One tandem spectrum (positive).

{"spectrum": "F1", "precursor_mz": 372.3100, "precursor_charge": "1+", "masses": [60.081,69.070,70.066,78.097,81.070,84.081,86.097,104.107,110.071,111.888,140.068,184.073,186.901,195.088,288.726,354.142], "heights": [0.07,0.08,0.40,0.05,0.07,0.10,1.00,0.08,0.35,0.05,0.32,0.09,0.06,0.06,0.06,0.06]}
The ion is C21H42NO4+. This scan alone may not settle the call. RT 2.9 min.
Peak formulas, by exact mass: 60.081 C3H10N+; 69.070 C5H9+; 70.066 C4H8N+; 81.070 C6H9+; 84.081 C5H10N+; 86.097 C5H12N+; 104.107 C5H14NO+

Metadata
Organism or sample type: Papio
Acquired on: Q Exactive
Study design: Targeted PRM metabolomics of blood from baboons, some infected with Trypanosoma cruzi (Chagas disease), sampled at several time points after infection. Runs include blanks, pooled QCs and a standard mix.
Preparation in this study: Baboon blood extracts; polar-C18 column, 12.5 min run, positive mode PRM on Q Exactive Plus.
Material: blood
Method: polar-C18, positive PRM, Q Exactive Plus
Data set: Massive UTEP BB Pos PRM 04192019
